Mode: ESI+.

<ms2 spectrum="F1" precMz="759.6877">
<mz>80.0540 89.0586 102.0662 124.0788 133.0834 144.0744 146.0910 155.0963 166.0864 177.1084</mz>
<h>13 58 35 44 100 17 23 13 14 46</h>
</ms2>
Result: By mass alone: 89.0586 C4H9O2+. Commonly read as 89.0586 (polyethylene glycol unit), though other structures fit. Eluted at 4.7 min.

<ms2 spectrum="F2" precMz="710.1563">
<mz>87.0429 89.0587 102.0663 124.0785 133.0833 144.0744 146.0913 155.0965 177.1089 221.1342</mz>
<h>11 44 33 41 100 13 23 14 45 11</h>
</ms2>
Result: By mass alone: 89.0587 C4H9O2+, 87.0429 C4H7O2+. Commonly read as 89.0587 (polyethylene glycol unit), though other structures fit. Eluted at 4.7 min.

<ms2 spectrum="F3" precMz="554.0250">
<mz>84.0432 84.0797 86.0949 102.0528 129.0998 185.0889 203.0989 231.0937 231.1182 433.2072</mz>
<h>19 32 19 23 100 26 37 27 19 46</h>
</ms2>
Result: By mass alone: 102.0528 C4H8NO2+, 86.0949 C5H12N+, 84.0797 C5H10N+. Commonly read as 86.0949 (leucine or isoleucine immonium), 84.0797 (lysine or pipecolate immonium), though other structures fit. Eluted at 2.9 min.

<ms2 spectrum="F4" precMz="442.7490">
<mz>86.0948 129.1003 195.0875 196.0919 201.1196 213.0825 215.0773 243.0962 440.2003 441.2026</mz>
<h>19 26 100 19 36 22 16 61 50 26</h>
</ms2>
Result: By mass alone: 86.0948 C5H12N+. Commonly read as 86.0948 (leucine or isoleucine immonium), though other structures fit. Eluted at 3.5 min.

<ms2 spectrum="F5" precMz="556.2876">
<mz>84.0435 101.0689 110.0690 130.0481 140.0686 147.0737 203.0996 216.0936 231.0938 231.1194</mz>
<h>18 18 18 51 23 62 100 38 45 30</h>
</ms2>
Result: By mass alone: 101.0689 C4H9N2O+. Eluted at 3.0 min.

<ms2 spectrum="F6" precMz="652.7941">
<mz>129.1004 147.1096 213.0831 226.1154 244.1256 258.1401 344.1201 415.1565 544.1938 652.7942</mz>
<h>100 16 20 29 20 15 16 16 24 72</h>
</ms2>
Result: Unknown. Eluted at 2.8 min.

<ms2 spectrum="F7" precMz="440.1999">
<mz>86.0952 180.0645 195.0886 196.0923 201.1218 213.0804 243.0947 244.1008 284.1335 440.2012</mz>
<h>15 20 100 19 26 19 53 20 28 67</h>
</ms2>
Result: Candidate ion formulas, none certain: C24H30N3O3S+ (score 0.22, explains 95%). By mass alone: 86.0952 C5H12N+. Eluted at 3.5 min.

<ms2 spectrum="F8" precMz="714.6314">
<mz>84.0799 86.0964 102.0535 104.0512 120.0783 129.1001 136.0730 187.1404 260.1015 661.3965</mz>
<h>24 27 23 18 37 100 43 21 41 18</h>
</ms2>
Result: By mass alone: 102.0535 C4H8NO2+, 86.0964 C5H12N+, 84.0799 C5H10N+. Commonly read as 86.0964 (leucine or isoleucine immonium), 84.0799 (lysine or pipecolate immonium), though other structures fit. Eluted at 3.9 min.

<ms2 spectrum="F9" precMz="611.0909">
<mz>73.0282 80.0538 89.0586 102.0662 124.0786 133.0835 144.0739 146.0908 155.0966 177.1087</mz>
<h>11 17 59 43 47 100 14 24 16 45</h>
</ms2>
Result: By mass alone: 89.0586 C4H9O2+, 73.0282 C3H5O2+. Commonly read as 89.0586 (polyethylene glycol unit), though other structures fit. Eluted at 4.6 min.

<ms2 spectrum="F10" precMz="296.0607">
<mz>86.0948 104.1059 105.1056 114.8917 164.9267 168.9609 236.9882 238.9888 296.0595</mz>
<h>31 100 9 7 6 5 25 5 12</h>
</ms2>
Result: Candidate ion formulas, none certain: C9H14NO10+ (score 0.45, explains 76%). Losses from the precursor: C3H9N to 236.9882. By mass alone: 104.1059 C5H14NO+, 86.0948 C5H12N+. Commonly read as 104.1059 (choline), 86.0948 (leucine or isoleucine immonium), though other structures fit. Eluted at 0.3 min.

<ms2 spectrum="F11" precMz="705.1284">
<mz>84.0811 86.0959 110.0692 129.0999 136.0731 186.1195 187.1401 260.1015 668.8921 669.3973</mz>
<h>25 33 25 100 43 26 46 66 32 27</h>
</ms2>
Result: By mass alone: 86.0959 C5H12N+, 84.0811 C5H10N+. Commonly read as 86.0959 (leucine or isoleucine immonium), 84.0811 (lysine or pipecolate immonium), though other structures fit. Eluted at 3.9 min.

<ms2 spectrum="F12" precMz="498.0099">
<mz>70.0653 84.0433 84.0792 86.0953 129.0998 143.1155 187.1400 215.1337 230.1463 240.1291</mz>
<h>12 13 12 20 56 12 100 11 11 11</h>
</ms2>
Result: By mass alone: 86.0953 C5H12N+, 84.0792 C5H10N+, 70.0653 C4H8N+. Commonly read as 86.0953 (leucine or isoleucine immonium), though other structures fit. Eluted at 2.7 min.

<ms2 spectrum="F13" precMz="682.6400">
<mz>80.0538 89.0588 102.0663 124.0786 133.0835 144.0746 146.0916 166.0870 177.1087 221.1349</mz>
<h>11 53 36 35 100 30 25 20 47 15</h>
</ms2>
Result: By mass alone: 89.0588 C4H9O2+. Commonly read as 89.0588 (polyethylene glycol unit), though other structures fit. Eluted at 4.7 min.

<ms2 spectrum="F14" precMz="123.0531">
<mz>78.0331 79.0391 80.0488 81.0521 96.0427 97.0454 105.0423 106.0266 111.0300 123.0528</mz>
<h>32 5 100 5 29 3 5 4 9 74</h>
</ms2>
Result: Candidate ion formulas, none certain: C4H8N2NaO+ (score 0.12, explains 80%). Losses from the precursor: HCN to 96.0427. Eluted at 0.3 min.

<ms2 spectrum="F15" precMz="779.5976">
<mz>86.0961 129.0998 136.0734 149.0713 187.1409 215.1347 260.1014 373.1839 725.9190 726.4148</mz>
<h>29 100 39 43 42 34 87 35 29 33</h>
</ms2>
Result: By mass alone: 86.0961 C5H12N+. Commonly read as 86.0961 (leucine or isoleucine immonium), though other structures fit. Eluted at 3.9 min.

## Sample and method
Sample origin: Homo sapiens
Mass spectrometer: impact
Clinical group: inflammatory bowel disease
Material: intestinal biopsy
Tags: IBD, Biopsy, GNPS, metabolomics
